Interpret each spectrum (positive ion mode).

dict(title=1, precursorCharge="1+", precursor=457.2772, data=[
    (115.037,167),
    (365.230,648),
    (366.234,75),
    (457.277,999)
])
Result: Unknown. Observed at 4.8 min.

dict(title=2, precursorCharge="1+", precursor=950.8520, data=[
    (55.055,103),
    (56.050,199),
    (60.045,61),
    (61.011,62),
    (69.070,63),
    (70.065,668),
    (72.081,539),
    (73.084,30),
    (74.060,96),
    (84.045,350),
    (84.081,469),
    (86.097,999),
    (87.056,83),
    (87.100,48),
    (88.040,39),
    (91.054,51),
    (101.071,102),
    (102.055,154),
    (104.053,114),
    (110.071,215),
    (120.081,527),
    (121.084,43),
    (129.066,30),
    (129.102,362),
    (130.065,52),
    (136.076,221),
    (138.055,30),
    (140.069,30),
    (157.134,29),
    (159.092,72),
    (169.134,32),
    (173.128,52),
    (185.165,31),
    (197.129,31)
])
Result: Fragments with one fitting formula: 159.092 C10H11N2+, 136.076 C8H10NO+, 130.065 C9H8N+, 129.102 C6H13N2O+, 120.081 C8H10N+, 110.071 C5H8N3+, 102.055 C4H8NO2+, 101.071 C4H9N2O+, 91.054 C7H7+, 87.056 C3H7N2O+, 86.097 C5H12N+, 84.081 C5H10N+, 84.045 C4H6NO+, 74.060 C3H8NO+, 72.081 C4H10N+, 70.065 C4H8N+, 69.070 C5H9+, 60.045 C2H6NO+, 56.050 C3H6N+, 55.055 C4H7+. Possible markers: 136.076 (tyrosine immonium), 120.081 (phenylalanine immonium), 110.071 (histidine immonium). Observed at 5.1 min.

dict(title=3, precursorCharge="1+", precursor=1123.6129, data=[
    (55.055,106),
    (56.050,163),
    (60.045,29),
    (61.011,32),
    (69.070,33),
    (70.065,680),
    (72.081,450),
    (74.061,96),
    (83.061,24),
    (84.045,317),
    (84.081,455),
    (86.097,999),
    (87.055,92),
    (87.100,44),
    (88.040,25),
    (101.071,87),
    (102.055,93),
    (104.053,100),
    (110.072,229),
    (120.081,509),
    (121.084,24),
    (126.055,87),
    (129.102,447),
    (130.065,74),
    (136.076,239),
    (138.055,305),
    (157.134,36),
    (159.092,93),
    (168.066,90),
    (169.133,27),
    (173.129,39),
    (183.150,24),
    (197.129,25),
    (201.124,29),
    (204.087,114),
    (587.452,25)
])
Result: Fragments with one fitting formula: 168.066 C8H10NO3+, 159.092 C10H11N2+, 138.055 C7H8NO2+, 136.076 C8H10NO+, 130.065 C9H8N+, 129.102 C6H13N2O+, 126.055 C6H8NO2+, 120.081 C8H10N+, 110.072 C5H8N3+, 102.055 C4H8NO2+, 101.071 C4H9N2O+, 87.055 C3H7N2O+, 86.097 C5H12N+, 84.081 C5H10N+, 84.045 C4H6NO+, 74.061 C3H8NO+, 72.081 C4H10N+, 70.065 C4H8N+, 56.050 C3H6N+, 55.055 C4H7+. Possible markers: 136.076 (tyrosine immonium), 120.081 (phenylalanine immonium), 110.072 (histidine immonium). Observed at 5.1 min.

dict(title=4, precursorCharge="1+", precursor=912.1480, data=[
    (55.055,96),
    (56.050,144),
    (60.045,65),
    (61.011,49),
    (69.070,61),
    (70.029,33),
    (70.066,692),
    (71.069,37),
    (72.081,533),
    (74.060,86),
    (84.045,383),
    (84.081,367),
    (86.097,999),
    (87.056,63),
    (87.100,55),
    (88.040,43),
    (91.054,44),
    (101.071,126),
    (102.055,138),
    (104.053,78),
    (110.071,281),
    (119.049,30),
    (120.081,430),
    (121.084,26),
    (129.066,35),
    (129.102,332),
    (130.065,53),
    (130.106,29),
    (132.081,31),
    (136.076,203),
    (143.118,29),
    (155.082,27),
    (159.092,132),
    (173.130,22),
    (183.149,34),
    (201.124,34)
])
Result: Fragments with one fitting formula: 159.092 C10H11N2+, 136.076 C8H10NO+, 130.065 C9H8N+, 129.102 C6H13N2O+, 120.081 C8H10N+, 110.071 C5H8N3+, 102.055 C4H8NO2+, 101.071 C4H9N2O+, 87.056 C3H7N2O+, 86.097 C5H12N+, 84.081 C5H10N+, 84.045 C4H6NO+, 74.060 C3H8NO+, 72.081 C4H10N+, 70.066 C4H8N+, 69.070 C5H9+, 60.045 C2H6NO+, 56.050 C3H6N+, 55.055 C4H7+. Possible markers: 136.076 (tyrosine immonium), 120.081 (phenylalanine immonium), 110.071 (histidine immonium). Observed at 4.9 min.

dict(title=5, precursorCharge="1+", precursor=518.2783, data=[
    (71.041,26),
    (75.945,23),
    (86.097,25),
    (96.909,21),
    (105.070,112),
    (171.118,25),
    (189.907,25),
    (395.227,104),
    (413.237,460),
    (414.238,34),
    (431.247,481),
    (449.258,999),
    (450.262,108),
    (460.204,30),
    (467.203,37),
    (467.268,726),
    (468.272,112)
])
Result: Fragments with one fitting formula: 105.070 C8H9+. Tentative formulas, best first: C25H44NO8S+, score 0.36. Observed at 5.1 min.

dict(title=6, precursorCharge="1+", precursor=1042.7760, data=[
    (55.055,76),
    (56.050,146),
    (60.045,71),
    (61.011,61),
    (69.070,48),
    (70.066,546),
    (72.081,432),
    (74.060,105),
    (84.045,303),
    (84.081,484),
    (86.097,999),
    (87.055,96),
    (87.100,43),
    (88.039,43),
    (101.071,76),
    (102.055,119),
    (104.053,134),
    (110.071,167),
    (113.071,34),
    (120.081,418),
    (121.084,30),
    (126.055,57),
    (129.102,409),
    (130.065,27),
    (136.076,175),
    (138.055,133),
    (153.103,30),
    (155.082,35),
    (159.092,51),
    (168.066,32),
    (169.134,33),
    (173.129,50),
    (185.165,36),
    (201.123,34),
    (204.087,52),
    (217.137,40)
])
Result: Fragments with one fitting formula: 159.092 C10H11N2+, 138.055 C7H8NO2+, 136.076 C8H10NO+, 129.102 C6H13N2O+, 126.055 C6H8NO2+, 120.081 C8H10N+, 110.071 C5H8N3+, 102.055 C4H8NO2+, 101.071 C4H9N2O+, 87.055 C3H7N2O+, 86.097 C5H12N+, 84.081 C5H10N+, 84.045 C4H6NO+, 74.060 C3H8NO+, 72.081 C4H10N+, 70.066 C4H8N+, 60.045 C2H6NO+, 56.050 C3H6N+, 55.055 C4H7+. Possible markers: 136.076 (tyrosine immonium), 120.081 (phenylalanine immonium), 110.071 (histidine immonium). Observed at 5.1 min.

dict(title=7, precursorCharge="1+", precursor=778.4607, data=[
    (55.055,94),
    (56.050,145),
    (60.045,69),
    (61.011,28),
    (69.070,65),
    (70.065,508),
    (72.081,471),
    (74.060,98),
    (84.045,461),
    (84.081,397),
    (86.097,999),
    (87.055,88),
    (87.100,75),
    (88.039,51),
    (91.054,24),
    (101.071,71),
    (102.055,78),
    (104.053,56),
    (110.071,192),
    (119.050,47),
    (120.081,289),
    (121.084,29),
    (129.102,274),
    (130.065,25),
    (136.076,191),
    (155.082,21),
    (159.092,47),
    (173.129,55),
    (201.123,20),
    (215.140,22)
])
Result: Fragments with one fitting formula: 173.129 C8H17N2O2+, 136.076 C8H10NO+, 129.102 C6H13N2O+, 120.081 C8H10N+, 110.071 C5H8N3+, 102.055 C4H8NO2+, 101.071 C4H9N2O+, 88.039 C3H6NO2+, 87.055 C3H7N2O+, 86.097 C5H12N+, 84.081 C5H10N+, 84.045 C4H6NO+, 74.060 C3H8NO+, 72.081 C4H10N+, 70.065 C4H8N+, 69.070 C5H9+, 60.045 C2H6NO+, 56.050 C3H6N+, 55.055 C4H7+. Possible markers: 136.076 (tyrosine immonium), 120.081 (phenylalanine immonium), 110.071 (histidine immonium). Observed at 4.8 min.

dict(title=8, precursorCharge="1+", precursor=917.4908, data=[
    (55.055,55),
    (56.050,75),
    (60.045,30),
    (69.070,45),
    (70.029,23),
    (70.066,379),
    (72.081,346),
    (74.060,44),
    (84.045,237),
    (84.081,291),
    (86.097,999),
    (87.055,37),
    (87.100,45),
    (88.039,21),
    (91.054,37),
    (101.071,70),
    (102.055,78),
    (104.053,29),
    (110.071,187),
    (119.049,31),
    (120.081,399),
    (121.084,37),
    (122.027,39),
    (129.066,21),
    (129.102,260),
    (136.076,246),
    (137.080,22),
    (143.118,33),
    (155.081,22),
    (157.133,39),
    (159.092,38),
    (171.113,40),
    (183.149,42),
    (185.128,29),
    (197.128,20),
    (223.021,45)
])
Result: Fragments with one fitting formula: 136.076 C8H10NO+, 129.102 C6H13N2O+, 120.081 C8H10N+, 110.071 C5H8N3+, 102.055 C4H8NO2+, 101.071 C4H9N2O+, 86.097 C5H12N+, 84.081 C5H10N+, 84.045 C4H6NO+, 72.081 C4H10N+, 70.066 C4H8N+, 56.050 C3H6N+, 55.055 C4H7+. Possible markers: 136.076 (tyrosine immonium), 120.081 (phenylalanine immonium), 110.071 (histidine immonium). Observed at 4.9 min.
